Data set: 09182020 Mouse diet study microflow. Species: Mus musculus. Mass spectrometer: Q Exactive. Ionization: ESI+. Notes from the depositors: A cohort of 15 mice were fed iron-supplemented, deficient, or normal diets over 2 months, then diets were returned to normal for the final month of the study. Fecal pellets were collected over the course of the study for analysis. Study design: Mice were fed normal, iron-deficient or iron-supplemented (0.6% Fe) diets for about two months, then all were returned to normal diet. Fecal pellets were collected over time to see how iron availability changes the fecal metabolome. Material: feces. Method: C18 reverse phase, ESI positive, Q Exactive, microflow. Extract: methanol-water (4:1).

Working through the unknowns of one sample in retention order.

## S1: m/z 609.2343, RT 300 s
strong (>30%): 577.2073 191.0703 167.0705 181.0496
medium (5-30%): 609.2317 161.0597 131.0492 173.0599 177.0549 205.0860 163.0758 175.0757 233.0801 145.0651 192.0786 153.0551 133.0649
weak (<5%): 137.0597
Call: Ion formula probably C33H37O11+. (p = 0.51)

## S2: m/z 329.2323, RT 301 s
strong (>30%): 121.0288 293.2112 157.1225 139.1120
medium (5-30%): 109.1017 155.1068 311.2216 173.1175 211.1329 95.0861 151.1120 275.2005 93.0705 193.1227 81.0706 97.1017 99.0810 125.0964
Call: Mass differences fit H2O to 311.2216, 2 H2O to 293.2112, 3 H2O to 275.2005. Peaks explained: 293.2112 C18H29O3+, 157.1225 C9H17O2+, 121.0288 C7H5O2+. Ion C18H33O5+, likely [M+H]+ of C18H32O5; structure open. (p = 0.81)

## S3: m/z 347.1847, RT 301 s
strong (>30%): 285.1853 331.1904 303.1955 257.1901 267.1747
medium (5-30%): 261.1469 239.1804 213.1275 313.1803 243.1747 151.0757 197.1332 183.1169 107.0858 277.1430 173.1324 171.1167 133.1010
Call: Mass differences fit CO2 to 303.1955. Fragment formulas: 303.1955 C19H27O3+, 285.1853 C19H25O2+, 267.1747 C19H23O+, 257.1901 C18H25O+. Ion formula probably C20H27O5+. (p = 0.80)

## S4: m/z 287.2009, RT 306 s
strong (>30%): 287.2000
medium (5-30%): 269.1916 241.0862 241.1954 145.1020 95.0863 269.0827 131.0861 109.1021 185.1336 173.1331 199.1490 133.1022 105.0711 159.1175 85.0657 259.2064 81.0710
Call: Mass differences fit H2O to 269.1916, CO to 259.2064, CH2O2 to 241.1954. Fragment formulas: 241.1954 C18H25+, 145.1020 C11H13+. Ion formula C19H27O2+; adduct and structure open. (p = 1.00).
Candidates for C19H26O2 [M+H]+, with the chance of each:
- CC12CCC3C(CC=C4CCCCC43C)C1CC(=O)C2=O (6%)
- CC12CCC3C(CC=C4CCCC(=O)C43C)C1CCC2=O (4%)
- not listed (90%)

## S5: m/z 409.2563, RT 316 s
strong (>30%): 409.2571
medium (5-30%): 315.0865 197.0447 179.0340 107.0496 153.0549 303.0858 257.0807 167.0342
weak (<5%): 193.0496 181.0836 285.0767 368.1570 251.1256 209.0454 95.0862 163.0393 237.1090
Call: By mass alone: 153.0549 C8H9O3+, 107.0496 C7H7O+, 95.0862 C7H11+.

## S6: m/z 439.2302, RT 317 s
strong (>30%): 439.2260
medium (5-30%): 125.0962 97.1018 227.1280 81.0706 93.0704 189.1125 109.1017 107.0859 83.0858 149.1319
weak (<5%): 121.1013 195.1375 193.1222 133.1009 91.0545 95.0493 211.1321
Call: By mass alone: 125.0962 C8H13O+, 97.1018 C7H13+, 93.0704 C7H9+.

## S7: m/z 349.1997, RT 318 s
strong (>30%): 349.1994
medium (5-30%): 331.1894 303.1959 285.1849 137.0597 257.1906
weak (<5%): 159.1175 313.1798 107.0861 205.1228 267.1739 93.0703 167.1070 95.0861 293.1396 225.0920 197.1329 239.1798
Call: Mass differences fit H2O to 331.1894, 2 H2O to 313.1798, CH2O2 to 303.1959, CH2O2 + H2O to 285.1849. By mass alone: 159.1175 C12H15+, 107.0861 C8H11+, 93.0703 C7H9+.

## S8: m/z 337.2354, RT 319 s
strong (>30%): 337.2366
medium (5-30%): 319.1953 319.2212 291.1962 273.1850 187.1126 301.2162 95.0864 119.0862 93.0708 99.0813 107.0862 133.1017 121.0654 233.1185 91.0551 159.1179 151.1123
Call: Ion formula probably C18H34NaO4+. The call may need more than this one scan. (p = 0.54)

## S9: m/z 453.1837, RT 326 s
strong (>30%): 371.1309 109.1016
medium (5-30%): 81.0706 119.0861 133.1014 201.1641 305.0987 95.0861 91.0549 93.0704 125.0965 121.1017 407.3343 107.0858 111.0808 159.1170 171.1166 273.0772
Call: By mass alone: 133.1014 C10H13+, 119.0861 C9H11+, 109.1016 C8H13+.

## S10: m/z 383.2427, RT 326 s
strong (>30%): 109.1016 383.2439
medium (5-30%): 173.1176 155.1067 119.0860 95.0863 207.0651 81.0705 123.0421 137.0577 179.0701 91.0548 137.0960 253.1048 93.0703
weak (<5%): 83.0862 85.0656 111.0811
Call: Ion formula probably C21H35O6+. The call may need more than this one scan. (p = 0.64)

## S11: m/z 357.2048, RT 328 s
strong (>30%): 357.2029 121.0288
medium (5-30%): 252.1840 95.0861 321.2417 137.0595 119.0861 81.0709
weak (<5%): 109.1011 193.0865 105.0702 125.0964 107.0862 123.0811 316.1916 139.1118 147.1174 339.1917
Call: Ion C20H30NaO4+, likely [M+Na]+ of C20H30O4; structure open. Another ion of the same compound would help confirm this. (p = 0.74)

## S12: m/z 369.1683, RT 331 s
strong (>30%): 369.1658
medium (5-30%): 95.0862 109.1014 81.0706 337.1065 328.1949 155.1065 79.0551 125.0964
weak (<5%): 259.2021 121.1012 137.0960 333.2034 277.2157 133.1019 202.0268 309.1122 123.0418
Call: By mass alone: 137.0960 C9H13O+, 125.0964 C8H13O+, 109.1014 C8H13+.

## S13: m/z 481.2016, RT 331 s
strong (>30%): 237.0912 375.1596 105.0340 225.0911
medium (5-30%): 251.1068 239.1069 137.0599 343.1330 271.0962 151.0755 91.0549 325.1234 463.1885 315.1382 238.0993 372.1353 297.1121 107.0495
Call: Ion C31H29O5+, likely [M+H]+ of C31H28O5; structure open. (p = 0.77)

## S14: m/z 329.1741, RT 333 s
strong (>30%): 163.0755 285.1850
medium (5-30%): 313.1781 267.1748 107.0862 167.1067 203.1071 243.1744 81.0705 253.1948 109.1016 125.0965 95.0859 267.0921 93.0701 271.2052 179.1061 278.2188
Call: Mass differences fit CO2 to 285.1850, C3H2O3 to 243.1744. Ion formula probably C20H25O4+. This scan alone may not settle the call. (p = 0.89).
Candidates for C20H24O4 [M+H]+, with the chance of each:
- CC12CCC3c4cc(C=O)c(O)cc4CCC3C1CCC2OC=O (6%)
- Estra-1,3,5-(10)-trien-17-one-3-oxyacetic acid, CC12CCC3c4ccc(OCC(=O)O)cc4CCC3C1CCC2=O (6%)
- CC12CCC3c4ccc(OC(=O)CO)cc4CCC3C1CCC2=O (in silico) (3%)
- not listed (85%)

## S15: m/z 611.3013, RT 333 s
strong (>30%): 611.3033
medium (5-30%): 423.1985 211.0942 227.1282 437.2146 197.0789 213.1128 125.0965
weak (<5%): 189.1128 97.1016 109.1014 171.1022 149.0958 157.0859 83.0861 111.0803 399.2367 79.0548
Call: Ion formula probably C29H48NaO12+. (p = 0.88)

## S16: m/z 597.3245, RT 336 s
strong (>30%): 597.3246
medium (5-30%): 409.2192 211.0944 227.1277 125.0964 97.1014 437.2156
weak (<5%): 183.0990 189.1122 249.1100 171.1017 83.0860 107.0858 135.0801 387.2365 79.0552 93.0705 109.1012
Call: Assigned ions: 227.1277 C12H19O4+, 211.0944 C9H16NaO4+, 125.0964 C8H13O+, 97.1014 C7H13+. Ion formula probably C29H50NaO11+. (p = 0.85)

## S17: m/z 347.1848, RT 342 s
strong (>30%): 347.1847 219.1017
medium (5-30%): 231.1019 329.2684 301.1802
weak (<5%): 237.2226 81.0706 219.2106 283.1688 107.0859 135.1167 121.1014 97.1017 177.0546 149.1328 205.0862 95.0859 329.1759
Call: Mass differences fit CH2O2 to 301.1802. Fragments: 301.1802 C19H25O3+, 231.1019 C14H15O3+, 219.1017 C13H15O3+. Ion C20H27O5+, likely [M+H]+ of C20H26O5; structure open. (p = 0.77)

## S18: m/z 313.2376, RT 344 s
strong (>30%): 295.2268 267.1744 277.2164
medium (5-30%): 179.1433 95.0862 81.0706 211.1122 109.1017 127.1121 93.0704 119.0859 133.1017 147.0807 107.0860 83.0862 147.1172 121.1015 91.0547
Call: Mass differences fit H2O to 295.2268, 2 H2O to 277.2164. Fragments: 295.2268 C18H31O3+, 277.2164 C18H29O2+, 179.1433 C12H19O+, 95.0862 C7H11+. Ion C18H33O4+, likely [M+H]+ of C18H32O4; structure open. (p = 0.72)

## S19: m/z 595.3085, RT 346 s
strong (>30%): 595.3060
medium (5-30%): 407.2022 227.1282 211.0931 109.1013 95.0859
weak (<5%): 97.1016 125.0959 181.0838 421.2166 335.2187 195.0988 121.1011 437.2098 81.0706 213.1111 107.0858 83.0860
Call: By mass alone: 109.1013 C8H13+, 97.1016 C7H13+, 95.0859 C7H11+.

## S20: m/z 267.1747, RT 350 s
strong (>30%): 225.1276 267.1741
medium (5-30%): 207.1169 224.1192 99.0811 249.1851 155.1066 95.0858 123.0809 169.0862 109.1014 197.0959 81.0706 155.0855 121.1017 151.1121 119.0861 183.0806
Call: Mass differences fit C3H6 to 225.1276. Fragments: 225.1276 C16H17O+, 207.1169 C16H15+. Ion formula probably C19H23O+. (p = 0.57)

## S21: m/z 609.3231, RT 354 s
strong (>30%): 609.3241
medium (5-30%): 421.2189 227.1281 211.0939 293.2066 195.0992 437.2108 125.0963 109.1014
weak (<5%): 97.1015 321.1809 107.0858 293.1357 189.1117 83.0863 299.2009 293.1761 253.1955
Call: By mass alone: 125.0963 C8H13O+, 109.1014 C8H13+, 97.1015 C7H13+.

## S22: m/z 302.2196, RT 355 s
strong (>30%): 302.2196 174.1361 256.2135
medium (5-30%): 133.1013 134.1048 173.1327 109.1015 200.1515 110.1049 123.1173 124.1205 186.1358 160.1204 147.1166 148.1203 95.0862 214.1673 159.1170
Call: Mass differences fit CH2O2 to 256.2135. By mass alone: 133.1013 C10H13+, 123.1173 C9H15+, 109.1015 C8H13+.

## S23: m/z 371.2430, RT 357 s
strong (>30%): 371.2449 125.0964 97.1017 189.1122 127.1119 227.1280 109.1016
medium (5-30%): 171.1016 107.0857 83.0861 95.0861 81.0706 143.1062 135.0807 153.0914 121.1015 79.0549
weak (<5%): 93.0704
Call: Assigned ions: 189.1122 C9H17O4+, 127.1119 C8H15O+, 125.0964 C8H13O+, 97.1017 C7H13+. Ion C20H35O6+, likely [M+H]+ of C20H34O6; structure open. (p = 0.80)

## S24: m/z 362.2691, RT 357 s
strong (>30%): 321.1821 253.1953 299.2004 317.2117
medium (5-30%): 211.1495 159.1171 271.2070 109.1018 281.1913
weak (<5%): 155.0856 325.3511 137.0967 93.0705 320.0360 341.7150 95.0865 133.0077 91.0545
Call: Mass differences fit C2H7N to 317.2117. Assigned ions: 317.2117 C20H29O3+, 299.2004 C20H27O2+, 253.1953 C19H25+, 159.1171 C12H15+. Ion C22H36NO3+, likely [M+NH4]+ of C22H32O3; structure open. Likely class: Prenol lipids. (p = 0.91).
Candidates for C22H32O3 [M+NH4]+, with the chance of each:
- 7beta-ethoxycallitirisic acid, CCOC1CC2C(C)(C(=O)O)CCCC2(C)c2ccc(C(C)C)cc21 (23%)
- CCOC(=O)C1(C)CCCC2(C)c3ccc(C(C)C)cc3C(O)CC12 (7%)
- not listed (70%)

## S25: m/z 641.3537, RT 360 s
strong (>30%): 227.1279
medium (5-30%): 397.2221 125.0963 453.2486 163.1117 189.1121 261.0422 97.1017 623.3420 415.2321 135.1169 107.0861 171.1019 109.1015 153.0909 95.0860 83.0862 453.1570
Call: Ion C33H53O12+, likely [M+H]+ of C33H52O12; structure open. (p = 0.86)
